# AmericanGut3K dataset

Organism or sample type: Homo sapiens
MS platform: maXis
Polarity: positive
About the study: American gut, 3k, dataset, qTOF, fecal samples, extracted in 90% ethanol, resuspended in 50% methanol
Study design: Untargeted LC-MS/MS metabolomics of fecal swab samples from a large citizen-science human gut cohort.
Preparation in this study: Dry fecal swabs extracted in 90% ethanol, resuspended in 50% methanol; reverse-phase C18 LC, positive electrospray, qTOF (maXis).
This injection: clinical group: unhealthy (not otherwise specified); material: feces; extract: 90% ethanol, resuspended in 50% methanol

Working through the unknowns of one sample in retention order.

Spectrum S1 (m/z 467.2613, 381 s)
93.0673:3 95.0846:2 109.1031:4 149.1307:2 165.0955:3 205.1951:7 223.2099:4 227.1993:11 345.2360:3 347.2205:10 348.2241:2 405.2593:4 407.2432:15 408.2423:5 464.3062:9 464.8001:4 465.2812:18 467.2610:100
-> Tentative composition C23H40NaO8+.

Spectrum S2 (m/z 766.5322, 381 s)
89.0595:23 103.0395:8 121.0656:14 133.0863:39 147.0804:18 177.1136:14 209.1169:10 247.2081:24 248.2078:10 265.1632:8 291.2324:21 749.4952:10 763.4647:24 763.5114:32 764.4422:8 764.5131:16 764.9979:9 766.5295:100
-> Tentative composition C39H76NO13+.

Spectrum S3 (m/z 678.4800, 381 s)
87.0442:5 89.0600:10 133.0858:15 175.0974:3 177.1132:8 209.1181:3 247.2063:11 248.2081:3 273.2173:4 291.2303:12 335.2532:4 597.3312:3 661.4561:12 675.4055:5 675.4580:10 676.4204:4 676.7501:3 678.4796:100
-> Composition C35H68NO11+; not identified further. This scan alone may not settle the call.

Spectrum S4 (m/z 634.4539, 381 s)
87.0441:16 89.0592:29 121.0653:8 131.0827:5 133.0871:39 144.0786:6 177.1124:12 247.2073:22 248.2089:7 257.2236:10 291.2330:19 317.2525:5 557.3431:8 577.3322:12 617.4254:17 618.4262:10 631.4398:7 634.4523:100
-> Composition C33H64NO10+; not identified further. This scan alone may not settle the call.

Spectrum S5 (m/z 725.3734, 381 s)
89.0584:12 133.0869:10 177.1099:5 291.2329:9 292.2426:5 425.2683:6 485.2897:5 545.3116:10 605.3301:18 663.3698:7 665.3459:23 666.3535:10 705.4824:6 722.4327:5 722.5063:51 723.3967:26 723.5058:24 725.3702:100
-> Tentative composition C35H58NaO14+. This scan alone may not settle the call.

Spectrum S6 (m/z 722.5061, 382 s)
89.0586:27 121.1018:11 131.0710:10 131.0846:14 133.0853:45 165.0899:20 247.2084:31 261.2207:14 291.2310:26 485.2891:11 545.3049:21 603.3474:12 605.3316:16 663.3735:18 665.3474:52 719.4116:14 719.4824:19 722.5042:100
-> Tentative composition C37H72NO12+.

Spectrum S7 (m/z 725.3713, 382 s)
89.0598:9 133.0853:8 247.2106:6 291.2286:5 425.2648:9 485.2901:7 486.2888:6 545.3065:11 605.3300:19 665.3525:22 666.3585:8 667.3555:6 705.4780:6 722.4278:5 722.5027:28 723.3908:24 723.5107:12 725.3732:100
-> Tentative composition C35H58NaO14+. This scan alone may not settle the call.

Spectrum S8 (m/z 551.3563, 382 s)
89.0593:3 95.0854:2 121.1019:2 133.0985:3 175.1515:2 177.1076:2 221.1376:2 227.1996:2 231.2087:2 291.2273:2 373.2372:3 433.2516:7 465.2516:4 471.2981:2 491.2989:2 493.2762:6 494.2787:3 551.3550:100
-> Tentative composition C29H52NaO8+. Another ion of the same compound would help confirm this.

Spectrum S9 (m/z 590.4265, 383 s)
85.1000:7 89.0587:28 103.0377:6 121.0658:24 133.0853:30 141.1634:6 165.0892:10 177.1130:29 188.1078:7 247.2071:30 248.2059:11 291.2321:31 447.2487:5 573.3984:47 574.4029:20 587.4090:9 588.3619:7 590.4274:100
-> Tentatively CCCCCCCCCc1ccc(OCCOCCOCCOCCOCCOCCOCCOCCO)cc1 or a related isomer (C31H56O9, [M+NH4]+). This scan alone may not settle the call. (p = 0.50).
Candidates for C31H56O9 [M+NH4]+, with the chance of each: CCCCCCCCCc1ccc(OCCOCCOCCOCCOCCOCCOCCOCCO)cc1 (0.38); CCCCCCC(C)(C)c1ccc(OCCOCCOCCOCCOCCOCCOCCOCCO)cc1 (0.18); CCCCCCCCCc1ccccc1OCCOCCOCCOCCOCCOCCOCCOCCO (0.04); CCC(C)CCC(CC)c1ccc(OCCOCCOCCOCCOCCOCCOCCOCCO)cc1 (0.03); something else (0.37)
Fragment ions: 85.1000 C6H13+; 103.0377 C4H7O3+; 141.1634 C10H21+; 291.2321 C19H31O2+; 573.3984 C31H57O9+ (loss of NH3); 590.4274 C31H60NO9+ (precursor)

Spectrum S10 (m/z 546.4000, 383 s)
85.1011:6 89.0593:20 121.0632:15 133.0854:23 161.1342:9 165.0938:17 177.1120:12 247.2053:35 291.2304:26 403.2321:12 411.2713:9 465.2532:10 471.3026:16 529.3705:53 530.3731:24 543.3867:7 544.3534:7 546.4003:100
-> Tentatively CCCCCCCCCc1ccc(OCCOCCOCCOCCOCCOCCOCCO)cc1 or a related isomer (C29H52O8, [M+NH4]+). (p = 0.52).
Candidates for C29H52O8 [M+NH4]+, with the chance of each: CCCCCCC(C)(C)c1ccc(OCCOCCOCCOCCOCCOCCOCCO)cc1 (0.21); CCCCCCCCCc1ccc(OCCOCCOCCOCCOCCOCCOCCO)cc1 (0.12); something else (0.67)
Fragment ions: 85.1011 C6H13+; 247.2053 C17H27O+; 291.2304 C19H31O2+; 403.2321 C20H35O8+; 529.3705 C29H53O8+ (loss of NH3); 546.4003 C29H56NO8+ (precursor)

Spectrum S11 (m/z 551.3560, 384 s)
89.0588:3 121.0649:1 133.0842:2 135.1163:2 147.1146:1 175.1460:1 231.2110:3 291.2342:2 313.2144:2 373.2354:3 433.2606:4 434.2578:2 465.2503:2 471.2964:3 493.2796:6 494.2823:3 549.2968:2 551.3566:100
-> Likely formula C29H52O8 ([M+Na]+, ion C29H52NaO8+). Another ion of the same compound would help confirm this. (p = 0.87).
Fragment ions: 121.0649 C8H9O+; 135.1163 C10H15+; 231.2110 C17H27+; 313.2144 C19H30NaO2+; 373.2354 C21H34NaO4+; 471.2964 C25H43O8+ (loss of C4H9Na); 551.3566 C29H52NaO8+ (precursor)

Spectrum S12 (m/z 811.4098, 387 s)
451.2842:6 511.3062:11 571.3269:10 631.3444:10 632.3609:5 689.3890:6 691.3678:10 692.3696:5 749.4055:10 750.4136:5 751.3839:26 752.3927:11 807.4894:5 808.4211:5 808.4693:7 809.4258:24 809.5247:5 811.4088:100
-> Tentative composition C41H63O16+. This scan alone may not settle the call. (p = 0.78).
Candidates for C41H62O16 [M+H]+, with the chance of each: CCOCC1C2(C)CCC3C(C)(C(OC(C)=O)C(OC(C)=O)C4(C)C3(O)CC(C)C3OC34C(=O)OC)C2C(OC(C)=O)C(OC(C)=O)C1(COC)C(C)OC(C)=O (0.08); CCOCC1(C(C)OC(C)=O)C(OC(C)=O)C(OC(C)=O)C2C(C)(CCC3C2(C)C(OC(C)=O)C(OC(C)=O)C2(C)C3(O)CC(C)C3OC32C(=O)OC)C1COC (0.07); something else (0.85)
Fragment ions: 451.2842 C29H39O4+; 511.3062 C31H43O6+; 571.3269 C33H47O8+; 631.3444 C35H51O10+; 689.3890 C38H57O11+; 691.3678 C37H55O12+; 749.4055 C40H61O13+ (loss of CH2O3); 750.4136 C40H62O13+•; 751.3839 C39H59O14+ (loss of C2H4O2); 752.3927 C39H60O14+•; 811.4088 C41H63O16+ (precursor)

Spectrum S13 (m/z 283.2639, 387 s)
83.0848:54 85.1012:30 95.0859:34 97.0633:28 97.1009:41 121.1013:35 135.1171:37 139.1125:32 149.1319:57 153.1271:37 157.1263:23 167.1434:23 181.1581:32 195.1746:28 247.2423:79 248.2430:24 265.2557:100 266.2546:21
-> Composition C18H35O2+; not identified further. (p = 1.00).
Fragment ions: 83.0848 C6H11+; 85.1012 C6H13+; 95.0859 C7H11+; 97.1009 C7H13+; 121.1013 C9H13+; 135.1171 C10H15+; 139.1125 C9H15O+; 149.1319 C11H17+; 153.1271 C10H17O+; 167.1434 C11H19O+; 181.1581 C12H21O+; 195.1746 C13H23O+ (loss of C5H12O); 247.2423 C18H31+ (loss of 2 H2O)

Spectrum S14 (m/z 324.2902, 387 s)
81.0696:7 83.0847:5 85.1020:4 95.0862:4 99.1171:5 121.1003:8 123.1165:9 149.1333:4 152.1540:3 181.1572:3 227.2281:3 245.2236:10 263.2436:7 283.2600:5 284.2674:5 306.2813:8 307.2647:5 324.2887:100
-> Composition C20H38NO2+; not identified further. This scan alone may not settle the call.

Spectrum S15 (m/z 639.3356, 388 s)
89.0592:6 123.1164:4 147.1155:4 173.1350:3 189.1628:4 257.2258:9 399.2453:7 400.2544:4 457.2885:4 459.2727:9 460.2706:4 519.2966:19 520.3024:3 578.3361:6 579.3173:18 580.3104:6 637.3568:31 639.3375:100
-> Tentative composition C31H52NaO12+. This scan alone may not settle the call. (p = 0.79).
Fragment ions: 89.0592 C4H9O2+; 123.1164 C9H15+; 147.1155 C11H15+; 189.1628 C14H21+; 257.2258 C19H29+; 459.2727 C25H40NaO6+; 519.2966 C29H43O8+; 579.3173 C31H47O10+ (loss of H5NaO2); 639.3375 C31H52NaO12+ (precursor)
